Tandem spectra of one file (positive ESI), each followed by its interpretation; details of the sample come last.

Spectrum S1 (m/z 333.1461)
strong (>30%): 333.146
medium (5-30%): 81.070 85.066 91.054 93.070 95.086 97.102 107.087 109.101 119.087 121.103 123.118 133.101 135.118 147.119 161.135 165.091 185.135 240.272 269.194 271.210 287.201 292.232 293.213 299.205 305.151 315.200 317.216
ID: Ion formula C20H22NaO3+; adduct and structure open. Another ion of the same compound would help confirm this. It comes off at 314 s.

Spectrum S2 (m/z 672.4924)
strong (>30%): 115.075 [C6H11O2+] 117.091 [C6H13O2+] 175.133 [C9H19O3+]
medium (5-30%): 81.071 [C6H9+] 87.045 [C4H7O2+] 89.060 [C4H9O2+] 95.087 [C7H11+] 97.065 [C6H9O+] 109.102 [C8H13+] 116.080 118.096 233.175 [C12H25O4+] 447.346 575.505 576.516
weak (<5%): 87.081 99.081 [C6H11O+] 101.097 107.086 119.087 123.118 131.071 133.087 140.070 155.012 173.119 448.355 492.390
ID: Likely formula C33H66O12 ([M+NH4]+, ion C33H70NO12+). It comes off at 292 s.
Ranked candidates for C33H66O12 [M+NH4]+: CC(O)COC(C)COC(C)COC(C)COC(C)COC(C)COC(C)COC(C)COC(C)COC(C)COCC1CO1 (in silico): 13%; not listed: 87%

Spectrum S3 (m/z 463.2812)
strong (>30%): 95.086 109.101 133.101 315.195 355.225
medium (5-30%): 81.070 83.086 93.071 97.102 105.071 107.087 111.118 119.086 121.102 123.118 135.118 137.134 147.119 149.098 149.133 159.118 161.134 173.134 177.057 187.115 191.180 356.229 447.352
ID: Fragments with one fitting formula: 173.134 C13H17+, 159.118 C12H15+, 149.133 C11H17+, 137.134 C10H17+, 133.101 C10H13+, 123.118 C9H15+, 121.102 C9H13+, 119.086 C9H11+, 111.118 C8H15+, 109.101 C8H13+, 107.087 C8H11+, 105.071 C8H9+, 97.102 C7H13+, 95.086 C7H11+, 93.071 C7H9+, 83.086 C6H11+, 81.070 C6H9+. No confident formula. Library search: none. It comes off at 347 s.

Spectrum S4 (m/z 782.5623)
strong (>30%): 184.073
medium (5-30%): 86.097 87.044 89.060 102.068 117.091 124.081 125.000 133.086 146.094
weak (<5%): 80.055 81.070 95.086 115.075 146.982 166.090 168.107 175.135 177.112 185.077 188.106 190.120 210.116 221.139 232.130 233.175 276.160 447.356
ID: Fragments with one fitting formula: 89.060 C4H9O2+, 87.044 C4H7O2+, 86.097 C5H12N+. No confident formula. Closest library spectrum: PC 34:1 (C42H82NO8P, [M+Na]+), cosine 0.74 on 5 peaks; too weak to name it. It comes off at 418 s.

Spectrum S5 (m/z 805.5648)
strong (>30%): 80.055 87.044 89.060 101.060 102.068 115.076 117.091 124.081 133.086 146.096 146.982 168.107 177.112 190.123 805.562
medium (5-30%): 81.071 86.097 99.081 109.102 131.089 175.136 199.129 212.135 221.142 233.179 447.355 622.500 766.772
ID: Fragments with one fitting formula: 109.102 C8H13+, 99.081 C6H11O+, 89.060 C4H9O2+, 87.044 C4H7O2+, 86.097 C5H12N+, 81.071 C6H9+. Commonly read as 89.060 (polyethylene glycol unit), 86.097 (leucine or isoleucine immonium), though other structures fit. No confident formula. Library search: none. It comes off at 406 s.

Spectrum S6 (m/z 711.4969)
strong (>30%): 81.070 [C6H9+] 95.086 [C7H11+] 109.101 [C8H13+] 599.503 [C39H67O4+ (loss of CH5O4P)] 600.506
medium (5-30%): 79.054 [C6H7+] 83.086 [C6H11+] 89.060 91.054 [C7H7+] 93.070 [C7H9+] 105.070 [C8H9+] 107.085 [C8H11+] 113.000 [CH6O4P+] 115.075 [C6H11O2+] 117.091 [C6H13O2+] 119.086 [C9H11+] 121.101 [C9H13+] 123.117 [C9H15+] 133.086 133.101 [C10H13+] 134.982 135.117 [C10H15+] 161.135 169.026 [C4H10O5P+] 177.112 263.237 [C18H31O+] 447.346 [C28H47O4+] 601.511
ID: Likely CCCCCC=CCC=CCCCCCCCC(=O)OCC(COP(=O)(O)OC)OC(=O)CCCCCCCC=CCC=CCCCCC or a close isomer (C40H71O8P, [M+H]+). It comes off at 301 s.
Ranked candidates for C40H71O8P [M+H]+: CCCCCC=CCC=CCCCCCCCC(=O)OCC(COP(=O)(O)OC)OC(=O)CCCCCCCC=CCC=CCCCCC: 22%; not listed: 78%

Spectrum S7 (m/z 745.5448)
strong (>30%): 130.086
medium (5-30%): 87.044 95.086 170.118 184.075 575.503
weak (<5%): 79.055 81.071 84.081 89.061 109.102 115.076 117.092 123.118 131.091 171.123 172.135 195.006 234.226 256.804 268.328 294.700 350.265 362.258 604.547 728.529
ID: Fragments with one fitting formula: 95.086 C7H11+, 87.044 C4H7O2+. No confident formula. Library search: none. It comes off at 287 s.

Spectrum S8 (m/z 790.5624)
strong (>30%): 80.055 87.044 [C4H7O2+] 89.060 102.068 117.091 [C6H13O2+] 124.081 133.086 177.112 221.139
medium (5-30%): 99.081 [C6H11O+] 115.075 [C6H11O2+] 146.094 155.101 166.092 168.109 175.133 [C9H19O3+] 188.104 190.120 199.125 210.120 212.136 232.130 233.175 [C12H25O4+] 243.155 265.168 283.180 447.354 790.567 [precursor]
ID: Tentative composition C49H76NO7+. It comes off at 401 s.

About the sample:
Organism or sample type: Zea mays
Acquired on: Q-Exactive
Preparation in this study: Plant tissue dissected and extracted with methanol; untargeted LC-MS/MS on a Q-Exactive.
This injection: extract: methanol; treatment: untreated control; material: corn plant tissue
Data set: Corn-Bacillus Interaction V
Repository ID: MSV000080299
